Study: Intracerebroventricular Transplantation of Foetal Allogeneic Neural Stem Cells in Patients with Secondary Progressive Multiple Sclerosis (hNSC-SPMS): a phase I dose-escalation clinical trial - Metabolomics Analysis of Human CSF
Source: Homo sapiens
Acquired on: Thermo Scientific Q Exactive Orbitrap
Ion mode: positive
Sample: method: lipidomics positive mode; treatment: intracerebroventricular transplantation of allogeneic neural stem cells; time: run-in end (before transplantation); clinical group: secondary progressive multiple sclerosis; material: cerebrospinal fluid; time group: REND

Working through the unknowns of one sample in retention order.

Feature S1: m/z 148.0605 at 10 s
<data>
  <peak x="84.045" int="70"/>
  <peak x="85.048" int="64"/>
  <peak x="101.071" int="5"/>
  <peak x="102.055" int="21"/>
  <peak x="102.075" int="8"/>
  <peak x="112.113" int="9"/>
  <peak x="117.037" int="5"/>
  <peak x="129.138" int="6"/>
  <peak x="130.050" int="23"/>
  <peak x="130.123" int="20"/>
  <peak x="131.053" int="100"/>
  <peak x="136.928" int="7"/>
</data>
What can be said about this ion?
[M+H]+ of C5H9NO4, probably glutamic acid, NC(CCC(=O)O)C(=O)O.

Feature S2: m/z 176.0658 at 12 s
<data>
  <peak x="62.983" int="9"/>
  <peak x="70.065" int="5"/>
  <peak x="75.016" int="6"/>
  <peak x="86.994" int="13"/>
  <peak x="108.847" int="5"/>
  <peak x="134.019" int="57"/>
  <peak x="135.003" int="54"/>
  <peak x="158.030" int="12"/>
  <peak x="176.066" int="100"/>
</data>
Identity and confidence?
Neutral losses: C3H6 to 134.019. The spectrum may be mixed.

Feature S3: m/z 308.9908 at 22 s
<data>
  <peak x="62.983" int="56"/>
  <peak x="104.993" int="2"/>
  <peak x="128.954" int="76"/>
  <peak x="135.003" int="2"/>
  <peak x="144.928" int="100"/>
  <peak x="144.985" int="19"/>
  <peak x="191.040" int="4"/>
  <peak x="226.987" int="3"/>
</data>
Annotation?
Likely inorganic or metal-containing ion. The spectrum may be mixed.

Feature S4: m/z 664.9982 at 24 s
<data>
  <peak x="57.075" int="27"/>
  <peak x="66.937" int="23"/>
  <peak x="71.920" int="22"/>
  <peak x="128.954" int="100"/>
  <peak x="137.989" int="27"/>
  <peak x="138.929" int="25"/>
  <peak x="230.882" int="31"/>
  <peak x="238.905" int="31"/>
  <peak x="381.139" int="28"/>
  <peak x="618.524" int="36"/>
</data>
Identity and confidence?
Likely inorganic or metal-containing ion. The spectrum may be mixed.

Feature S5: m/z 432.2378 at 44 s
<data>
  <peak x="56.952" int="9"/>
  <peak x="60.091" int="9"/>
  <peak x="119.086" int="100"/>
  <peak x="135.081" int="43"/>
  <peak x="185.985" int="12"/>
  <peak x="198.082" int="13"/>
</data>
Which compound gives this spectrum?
Ion formula probably C24H34NO6+.

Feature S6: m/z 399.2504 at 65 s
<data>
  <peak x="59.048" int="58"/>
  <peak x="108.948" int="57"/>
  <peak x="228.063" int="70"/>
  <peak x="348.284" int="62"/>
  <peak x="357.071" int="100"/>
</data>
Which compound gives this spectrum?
Ion formula probably C18H40O7P+. A better scan would help confirm this. Much of the strong signal is not assigned to this ion.

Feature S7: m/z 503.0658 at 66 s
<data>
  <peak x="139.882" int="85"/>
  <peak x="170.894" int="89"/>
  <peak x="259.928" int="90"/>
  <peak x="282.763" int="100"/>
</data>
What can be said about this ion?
Likely inorganic or metal-containing ion.

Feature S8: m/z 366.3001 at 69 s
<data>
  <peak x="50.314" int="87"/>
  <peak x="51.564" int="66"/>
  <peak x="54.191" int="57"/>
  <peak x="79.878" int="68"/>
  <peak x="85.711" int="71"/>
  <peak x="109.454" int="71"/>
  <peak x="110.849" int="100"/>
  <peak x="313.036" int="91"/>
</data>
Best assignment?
Ion formula probably C22H40NO3+. Much of the strong signal is not assigned to this ion.

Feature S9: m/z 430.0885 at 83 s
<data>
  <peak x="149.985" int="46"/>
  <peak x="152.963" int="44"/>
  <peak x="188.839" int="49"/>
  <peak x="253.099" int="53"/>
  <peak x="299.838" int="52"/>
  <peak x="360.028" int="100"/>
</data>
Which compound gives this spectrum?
Likely inorganic or metal-containing ion.

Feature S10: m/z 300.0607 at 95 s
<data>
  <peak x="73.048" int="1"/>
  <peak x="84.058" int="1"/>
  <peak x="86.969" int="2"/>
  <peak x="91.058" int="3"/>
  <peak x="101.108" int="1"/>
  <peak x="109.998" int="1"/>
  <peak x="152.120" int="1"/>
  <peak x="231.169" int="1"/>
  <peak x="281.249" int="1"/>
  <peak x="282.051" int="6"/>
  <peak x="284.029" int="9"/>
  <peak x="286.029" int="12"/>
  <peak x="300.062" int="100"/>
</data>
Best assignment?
Neutral losses: H2O to 282.051.

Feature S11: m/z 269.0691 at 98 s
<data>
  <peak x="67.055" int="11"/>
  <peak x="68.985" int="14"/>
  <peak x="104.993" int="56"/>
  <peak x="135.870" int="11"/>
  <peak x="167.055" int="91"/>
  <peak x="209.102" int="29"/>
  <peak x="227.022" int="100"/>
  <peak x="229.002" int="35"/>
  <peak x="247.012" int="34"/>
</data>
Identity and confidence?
Neutral losses: C3H6 to 227.022. The spectrum may be mixed.

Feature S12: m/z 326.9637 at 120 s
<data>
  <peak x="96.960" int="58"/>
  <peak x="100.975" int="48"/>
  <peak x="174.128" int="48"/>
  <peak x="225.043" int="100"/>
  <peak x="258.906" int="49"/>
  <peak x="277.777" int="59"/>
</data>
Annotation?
Likely inorganic or metal-containing ion.

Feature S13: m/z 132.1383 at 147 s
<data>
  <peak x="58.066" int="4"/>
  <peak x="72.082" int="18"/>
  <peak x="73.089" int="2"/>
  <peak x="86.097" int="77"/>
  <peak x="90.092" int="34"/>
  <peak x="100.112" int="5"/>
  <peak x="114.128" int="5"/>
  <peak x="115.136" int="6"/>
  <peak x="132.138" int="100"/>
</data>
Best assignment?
C7H18NO+; most likely C7H17NO as [M+H]+. No structure assigned. Likely class: Organonitrogen compounds.
Ranked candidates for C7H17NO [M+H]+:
0.13 N-methyl-N-propylpropan-1-amine oxide, CCC[N+](C)([O-])CCC (in silico)
0.87 not listed

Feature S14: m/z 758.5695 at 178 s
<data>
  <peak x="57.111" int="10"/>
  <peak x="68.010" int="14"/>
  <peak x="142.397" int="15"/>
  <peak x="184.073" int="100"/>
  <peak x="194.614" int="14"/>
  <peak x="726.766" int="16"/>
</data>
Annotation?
C42H81NO8P+; most likely C42H80NO8P as [M+H]+. No structure assigned. Likely class: Glycerophospholipids.

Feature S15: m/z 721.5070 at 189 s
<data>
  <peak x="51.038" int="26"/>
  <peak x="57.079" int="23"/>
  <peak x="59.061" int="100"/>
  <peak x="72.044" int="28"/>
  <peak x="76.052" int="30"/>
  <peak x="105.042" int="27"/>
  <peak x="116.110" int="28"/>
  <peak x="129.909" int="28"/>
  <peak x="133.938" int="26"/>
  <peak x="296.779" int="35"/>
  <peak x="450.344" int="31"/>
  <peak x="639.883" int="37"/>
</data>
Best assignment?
Not annotated.

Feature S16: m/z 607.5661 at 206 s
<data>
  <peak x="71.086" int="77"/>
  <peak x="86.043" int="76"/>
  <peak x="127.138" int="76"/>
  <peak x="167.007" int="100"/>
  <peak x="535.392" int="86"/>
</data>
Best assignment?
Ion formula probably C39H75O4+. Much of the strong signal is not assigned to this ion.
